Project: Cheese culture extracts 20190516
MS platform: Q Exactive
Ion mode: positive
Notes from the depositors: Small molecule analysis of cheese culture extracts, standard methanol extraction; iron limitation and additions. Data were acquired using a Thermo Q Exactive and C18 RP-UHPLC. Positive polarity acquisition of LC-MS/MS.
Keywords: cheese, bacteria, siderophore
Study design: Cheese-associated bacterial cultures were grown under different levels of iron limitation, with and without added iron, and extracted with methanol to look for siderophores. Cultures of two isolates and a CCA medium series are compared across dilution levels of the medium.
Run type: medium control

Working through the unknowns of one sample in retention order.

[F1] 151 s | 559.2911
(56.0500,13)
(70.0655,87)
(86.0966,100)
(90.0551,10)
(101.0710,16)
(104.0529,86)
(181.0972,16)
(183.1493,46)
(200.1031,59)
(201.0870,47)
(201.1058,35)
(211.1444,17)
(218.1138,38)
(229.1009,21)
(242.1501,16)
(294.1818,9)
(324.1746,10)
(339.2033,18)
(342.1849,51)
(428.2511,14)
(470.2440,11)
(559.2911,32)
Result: Tentatively CCC(C)C(NC(=O)C1CCCN1C(=O)C(N)CCSC)C(=O)NC(CCC(N)=O)C(=O)NC(C)C(=O)O or a related isomer (C24H42N6O7S, [M+H]+). Likely class: Polypeptides.
Fragment ions: m/z 559.2911 C24H43N6O7S+ (precursor); m/z 470.2440 C21H36N5O5S+ (C3H7NO2 lost); m/z 428.2511 C19H34N5O6+; m/z 342.1849 C16H28N3O3S+; m/z 339.2033 C16H27N4O4+; m/z 324.1746 C16H26N3O2S+; m/z 294.1818 C15H24N3O3+; m/z 242.1501 C11H20N3O3+; m/z 218.1138 C8H16N3O4+; m/z 211.1444 C11H19N2O2+; m/z 201.1058 C9H17N2OS+; m/z 201.0870 C8H13N2O4+; m/z 200.1031 C8H14N3O3+; m/z 183.1493 C10H19N2O+; m/z 181.0972 C9H13N2O2+; m/z 104.0529 C4H10NS+; m/z 101.0710 C4H9N2O+; m/z 90.0551 C3H8NO2+; m/z 86.0966 C5H12N+; m/z 70.0655 C4H8N+; m/z 56.0500 C3H6N+
Candidates for C24H42N6O7S [M+H]+, with the chance of each: CCC(C)C(NC(=O)C1CCCN1C(=O)C(N)CCSC)C(=O)NC(CCC(N)=O)C(=O)NC(C)C(=O)O (0.28); none of these (0.72)

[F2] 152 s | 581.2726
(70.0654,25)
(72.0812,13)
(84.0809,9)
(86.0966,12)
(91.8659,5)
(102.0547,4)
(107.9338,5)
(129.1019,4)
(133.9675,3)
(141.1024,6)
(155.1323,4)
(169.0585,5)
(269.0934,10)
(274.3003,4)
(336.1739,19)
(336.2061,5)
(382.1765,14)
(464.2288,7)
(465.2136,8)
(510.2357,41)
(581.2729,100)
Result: Tentatively CCC(C)C(NC(=O)C1CCCN1C(=O)C(N)CCSC)C(=O)NC(CCC(N)=O)C(=O)NC(C)C(=O)O or a related isomer (C24H42N6O7S, [M+Na]+). Likely class: Polypeptides. This ion alone may not settle the call.
Fragment ions: m/z 581.2729 C24H42N6NaO7S+ (precursor); m/z 510.2357 C21H37N5NaO6S+ (C3H5NO lost); m/z 169.0585 C5H10N2NaO3+; m/z 141.1024 C7H13N2O+; m/z 133.9675 C4HNNaOS+; m/z 129.1019 C6H13N2O+; m/z 102.0547 C4H8NO2+; m/z 86.0966 C5H12N+; m/z 84.0809 C5H10N+; m/z 72.0812 C4H10N+; m/z 70.0654 C4H8N+

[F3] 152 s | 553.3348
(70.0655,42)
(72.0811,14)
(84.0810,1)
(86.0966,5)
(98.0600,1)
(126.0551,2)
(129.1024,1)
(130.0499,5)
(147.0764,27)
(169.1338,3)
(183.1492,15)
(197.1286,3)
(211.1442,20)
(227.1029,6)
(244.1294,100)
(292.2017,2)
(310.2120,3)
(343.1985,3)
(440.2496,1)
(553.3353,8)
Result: Tentatively CC(C)CC(N)C(=O)N1CCCC1C(=O)NC(C(=O)N1CCCC1C(=O)NC(CCC(N)=O)C(=O)O)C(C)C or a related isomer (C26H44N6O7, [M+H]+).
Fragment ions: m/z 553.3353 C26H45N6O7+ (precursor); m/z 244.1294 C10H18N3O4+; m/z 227.1029 C10H15N2O4+; m/z 211.1442 C11H19N2O2+; m/z 183.1492 C10H19N2O+; m/z 147.0764 C5H11N2O3+; m/z 130.0499 C5H8NO3+; m/z 86.0966 C5H12N+; m/z 72.0811 C4H10N+; m/z 70.0655 C4H8N+
Candidates for C26H44N6O7 [M+H]+, with the chance of each: CC(C)CC(N)C(=O)N1CCCC1C(=O)NC(C(=O)N1CCCC1C(=O)NC(CCC(N)=O)C(=O)O)C(C)C (0.55); none of these (0.45)

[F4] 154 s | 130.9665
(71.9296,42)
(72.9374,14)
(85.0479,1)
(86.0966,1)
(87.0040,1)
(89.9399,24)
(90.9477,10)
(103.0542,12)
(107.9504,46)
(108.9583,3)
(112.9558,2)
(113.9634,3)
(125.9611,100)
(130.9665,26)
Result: Reads as inorganic or metal-containing ion.

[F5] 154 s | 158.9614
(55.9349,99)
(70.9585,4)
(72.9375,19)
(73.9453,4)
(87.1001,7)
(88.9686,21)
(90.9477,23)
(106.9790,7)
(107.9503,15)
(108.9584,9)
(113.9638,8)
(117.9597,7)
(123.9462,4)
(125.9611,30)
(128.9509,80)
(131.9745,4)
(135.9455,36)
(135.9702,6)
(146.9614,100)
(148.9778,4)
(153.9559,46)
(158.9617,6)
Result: Reads as inorganic or metal-containing ion.

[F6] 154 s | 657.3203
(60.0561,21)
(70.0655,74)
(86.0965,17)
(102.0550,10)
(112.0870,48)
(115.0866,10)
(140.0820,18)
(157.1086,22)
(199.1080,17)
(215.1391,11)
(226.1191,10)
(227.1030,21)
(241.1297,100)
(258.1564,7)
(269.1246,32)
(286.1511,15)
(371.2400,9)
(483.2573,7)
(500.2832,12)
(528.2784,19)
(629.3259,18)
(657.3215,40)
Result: Neutral losses: CO to 629.3259, C5H7NO3 to 528.2784. Small ions: 157.1086 C6H13N4O+, 140.0820 C6H10N3O+, 115.0866 C5H11N2O+, 112.0870 C5H10N3+, 102.0550 C4H8NO2+, 86.0965 C5H12N+, 70.0655 C4H8N+. No confident formula. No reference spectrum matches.

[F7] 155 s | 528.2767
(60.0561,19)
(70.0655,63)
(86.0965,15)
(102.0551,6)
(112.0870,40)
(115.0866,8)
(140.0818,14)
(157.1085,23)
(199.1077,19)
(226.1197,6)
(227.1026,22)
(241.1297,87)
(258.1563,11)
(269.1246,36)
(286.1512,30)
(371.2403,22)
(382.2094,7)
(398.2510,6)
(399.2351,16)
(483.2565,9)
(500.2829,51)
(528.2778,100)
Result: Ion formula probably C22H38N7O8+.
Fragment ions: m/z 528.2778 C22H38N7O8+ (precursor); m/z 500.2829 C21H38N7O7+ (CO lost); m/z 483.2565 C21H35N6O7+ (CH3NO lost); m/z 399.2351 C17H31N6O5+; m/z 382.2094 C17H28N5O5+; m/z 258.1563 C10H20N5O3+; m/z 241.1297 C10H17N4O3+; m/z 227.1026 C10H15N2O4+; m/z 226.1197 C10H16N3O3+; m/z 199.1077 C9H15N2O3+; m/z 157.1085 C6H13N4O+; m/z 140.0818 C6H10N3O+; m/z 115.0866 C5H11N2O+; m/z 112.0870 C5H10N3+; m/z 102.0551 C4H8NO2+; m/z 86.0965 C5H12N+; m/z 70.0655 C4H8N+

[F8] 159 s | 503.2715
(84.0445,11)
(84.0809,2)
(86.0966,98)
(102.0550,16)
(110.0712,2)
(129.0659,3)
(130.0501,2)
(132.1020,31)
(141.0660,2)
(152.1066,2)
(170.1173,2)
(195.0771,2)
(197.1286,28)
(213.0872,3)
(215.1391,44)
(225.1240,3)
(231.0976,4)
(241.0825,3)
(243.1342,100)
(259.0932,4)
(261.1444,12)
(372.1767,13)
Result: Tentatively CC(C)CC(N)C(=O)NC(CCC(=O)O)C(=O)NC(CCC(=O)O)C(=O)NC(CC(C)C)C(=O)O or a related isomer (C22H38N4O9, [M+H]+). Likely class: Polypeptides.
Fragment ions: m/z 372.1767 C16H26N3O7+; m/z 261.1444 C11H21N2O5+; m/z 259.0932 C10H15N2O6+; m/z 243.1342 C11H19N2O4+; m/z 231.0976 C9H15N2O5+; m/z 215.1391 C10H19N2O3+; m/z 197.1286 C10H17N2O2+; m/z 132.1020 C6H14NO2+; m/z 102.0550 C4H8NO2+; m/z 86.0966 C5H12N+; m/z 84.0445 C4H6NO+
Candidates for C22H38N4O9 [M+H]+, with the chance of each: CC(C)CC(N)C(=O)NC(CCC(=O)O)C(=O)NC(CCC(=O)O)C(=O)NC(CC(C)C)C(=O)O (0.34); none of these (0.66)

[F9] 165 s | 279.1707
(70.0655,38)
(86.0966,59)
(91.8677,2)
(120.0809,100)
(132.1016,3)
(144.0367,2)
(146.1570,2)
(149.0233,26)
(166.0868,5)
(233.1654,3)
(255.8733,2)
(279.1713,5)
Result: Tentatively H-Leu-Phe-OH, CC(C)CC(N)C(=O)NC(Cc1ccccc1)C(=O)O or a related isomer (C15H22N2O3, [M+H]+). Likely class: Carboxylic acids and derivatives.
Fragment ions: m/z 279.1713 C15H23N2O3+ (precursor); m/z 166.0868 C9H12NO2+; m/z 149.0233 C8H5O3+; m/z 120.0809 C8H10N+; m/z 86.0966 C5H12N+; m/z 70.0655 C4H8N+
Candidates for C15H22N2O3 [M+H]+, with the chance of each: H-Leu-Phe-OH, CC(C)CC(N)C(=O)NC(Cc1ccccc1)C(=O)O (0.50); H-Ile-Phe, CCC(C)C(N)C(=O)NC(Cc1ccccc1)C(=O)O (0.06); none of these (0.44)

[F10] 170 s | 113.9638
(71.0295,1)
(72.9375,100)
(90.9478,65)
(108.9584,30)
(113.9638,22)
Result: Likely iron adduct ion: FeC2H4NO+.

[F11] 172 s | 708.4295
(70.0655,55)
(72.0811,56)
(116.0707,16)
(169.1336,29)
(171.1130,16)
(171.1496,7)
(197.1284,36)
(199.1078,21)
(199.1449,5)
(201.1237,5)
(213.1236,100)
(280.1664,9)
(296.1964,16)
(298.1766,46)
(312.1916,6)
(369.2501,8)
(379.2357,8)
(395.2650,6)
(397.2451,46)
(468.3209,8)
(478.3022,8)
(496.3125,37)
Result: Tentatively CC(C)C(NC(=O)C(NC(=O)C1CCCN1C(=O)C(N)C(C)O)C(C)C)C(=O)NC(C(=O)N1CCCC1C(=O)N1CCCC1C(=O)O)C(C)C or a related isomer (C34H57N7O9, [M+H]+). Likely class: Polypeptides.
Fragment ions: m/z 496.3125 C24H42N5O6+; m/z 312.1916 C15H26N3O4+; m/z 296.1964 C15H26N3O3+; m/z 280.1664 C14H22N3O3+; m/z 213.1236 C10H17N2O3+; m/z 201.1237 C9H17N2O3+; m/z 199.1449 C10H19N2O2+; m/z 199.1078 C9H15N2O3+; m/z 197.1284 C10H17N2O2+; m/z 171.1496 C9H19N2O+; m/z 171.1130 C8H15N2O2+; m/z 169.1336 C9H17N2O+; m/z 116.0707 C5H10NO2+; m/z 72.0811 C4H10N+; m/z 70.0655 C4H8N+
Candidates for C34H57N7O9 [M+H]+, with the chance of each: CC(C)C(NC(=O)C(NC(=O)C1CCCN1C(=O)C(N)C(C)O)C(C)C)C(=O)NC(C(=O)N1CCCC1C(=O)N1CCCC1C(=O)O)C(C)C (0.54); none of these (0.46)

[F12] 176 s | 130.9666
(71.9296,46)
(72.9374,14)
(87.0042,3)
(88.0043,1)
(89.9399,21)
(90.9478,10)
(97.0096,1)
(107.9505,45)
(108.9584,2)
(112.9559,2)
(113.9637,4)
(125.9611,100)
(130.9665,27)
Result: Reads as inorganic or metal-containing ion.

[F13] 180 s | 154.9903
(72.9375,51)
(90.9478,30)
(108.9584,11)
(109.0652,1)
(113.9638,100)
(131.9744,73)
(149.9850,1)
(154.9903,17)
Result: Reads as inorganic or metal-containing ion.

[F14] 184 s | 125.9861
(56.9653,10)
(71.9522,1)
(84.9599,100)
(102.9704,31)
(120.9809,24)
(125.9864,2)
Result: Likely calcium adduct ion: CaC3H4NO2+.

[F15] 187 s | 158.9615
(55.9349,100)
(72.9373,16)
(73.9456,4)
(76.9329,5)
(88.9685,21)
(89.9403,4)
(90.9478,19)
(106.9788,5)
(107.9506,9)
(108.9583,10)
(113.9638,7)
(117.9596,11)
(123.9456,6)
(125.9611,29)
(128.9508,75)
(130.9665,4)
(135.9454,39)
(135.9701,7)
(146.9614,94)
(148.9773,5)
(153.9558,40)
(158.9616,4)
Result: Reads as inorganic or metal-containing ion.

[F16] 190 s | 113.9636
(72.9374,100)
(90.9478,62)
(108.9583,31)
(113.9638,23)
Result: Likely iron adduct ion: FeC2H4NO+.

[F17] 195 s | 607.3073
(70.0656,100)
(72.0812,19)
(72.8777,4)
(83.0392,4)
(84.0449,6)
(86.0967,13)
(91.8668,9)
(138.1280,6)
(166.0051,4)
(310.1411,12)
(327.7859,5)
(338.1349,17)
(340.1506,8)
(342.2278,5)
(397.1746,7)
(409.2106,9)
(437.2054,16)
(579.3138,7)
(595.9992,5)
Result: Ion formula probably C28H43N6O9+. This ion alone may not settle the call.
Fragment ions: m/z 579.3138 C27H43N6O8+ (CO lost); m/z 340.1506 C15H22N3O6+; m/z 338.1349 C15H20N3O6+; m/z 310.1411 C14H20N3O5+; m/z 138.1280 C9H16N+; m/z 86.0967 C5H12N+; m/z 84.0449 C4H6NO+; m/z 72.0812 C4H10N+; m/z 70.0656 C4H8N+

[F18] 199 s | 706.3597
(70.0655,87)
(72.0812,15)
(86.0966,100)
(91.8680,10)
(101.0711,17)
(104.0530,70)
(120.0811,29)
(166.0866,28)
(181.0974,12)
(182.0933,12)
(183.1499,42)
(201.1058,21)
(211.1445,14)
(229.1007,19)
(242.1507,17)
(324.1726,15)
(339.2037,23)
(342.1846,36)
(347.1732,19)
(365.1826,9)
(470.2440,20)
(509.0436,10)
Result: Likely CCC(C)C(NC(=O)C1CCCN1C(=O)C(N)CCSC)C(=O)NC(CCC(N)=O)C(=O)NC(C)C(=O)NC(Cc1ccccc1)C(=O)O or a close isomer (C33H51N7O8S, [M+H]+). Likely class: Polypeptides.
Fragment ions: m/z 470.2440 C21H36N5O5S+; m/z 365.1826 C17H25N4O5+; m/z 339.2037 C16H27N4O4+; m/z 242.1507 C11H20N3O3+; m/z 211.1445 C11H19N2O2+; m/z 201.1058 C9H17N2OS+; m/z 183.1499 C10H19N2O+; m/z 182.0933 C8H12N3O2+; m/z 181.0974 C9H13N2O2+; m/z 120.0811 C8H10N+; m/z 104.0530 C4H10NS+; m/z 101.0711 C4H9N2O+; m/z 86.0966 C5H12N+; m/z 72.0812 C4H10N+; m/z 70.0655 C4H8N+
Candidates for C33H51N7O8S [M+H]+, with the chance of each: CCC(C)C(NC(=O)C1CCCN1C(=O)C(N)CCSC)C(=O)NC(CCC(N)=O)C(=O)NC(C)C(=O)NC(Cc1ccccc1)C(=O)O (0.72); none of these (0.28)

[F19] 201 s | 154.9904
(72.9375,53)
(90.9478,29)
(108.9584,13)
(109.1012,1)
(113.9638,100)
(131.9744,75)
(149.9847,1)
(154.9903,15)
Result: Reads as inorganic or metal-containing ion.

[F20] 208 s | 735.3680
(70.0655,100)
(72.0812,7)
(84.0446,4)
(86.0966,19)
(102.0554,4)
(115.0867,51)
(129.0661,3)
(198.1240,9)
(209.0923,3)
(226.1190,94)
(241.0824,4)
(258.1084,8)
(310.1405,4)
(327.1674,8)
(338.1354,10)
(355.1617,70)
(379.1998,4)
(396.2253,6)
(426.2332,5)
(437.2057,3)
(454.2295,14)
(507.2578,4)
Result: Ion formula probably C33H51N8O11+.
Fragment ions: m/z 426.2332 C18H36NO10+; m/z 396.2253 C18H30N5O5+; m/z 258.1084 C10H16N3O5+; m/z 241.0824 C10H13N2O5+; m/z 226.1190 C10H16N3O3+; m/z 198.1240 C9H16N3O2+; m/z 115.0867 C5H11N2O+; m/z 86.0966 C5H12N+; m/z 72.0812 C4H10N+; m/z 70.0655 C4H8N+

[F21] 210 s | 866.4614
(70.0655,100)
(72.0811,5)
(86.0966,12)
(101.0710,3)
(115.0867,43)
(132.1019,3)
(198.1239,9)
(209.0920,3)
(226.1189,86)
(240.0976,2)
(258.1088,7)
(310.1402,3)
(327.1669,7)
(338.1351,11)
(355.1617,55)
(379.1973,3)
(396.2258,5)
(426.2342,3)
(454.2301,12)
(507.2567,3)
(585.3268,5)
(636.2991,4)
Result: Likely formula C39H63N9O13 ([M+H]+, ion C39H64N9O13+). Likely class: Polypeptides.
Fragment ions: m/z 636.2991 C28H42N7O10+; m/z 258.1088 C10H16N3O5+; m/z 226.1189 C10H16N3O3+; m/z 198.1239 C9H16N3O2+; m/z 115.0867 C5H11N2O+; m/z 86.0966 C5H12N+; m/z 72.0811 C4H10N+; m/z 70.0655 C4H8N+

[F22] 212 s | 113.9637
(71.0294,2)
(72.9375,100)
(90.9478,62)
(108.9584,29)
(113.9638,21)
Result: Likely iron adduct ion: FeC2H4NO+.
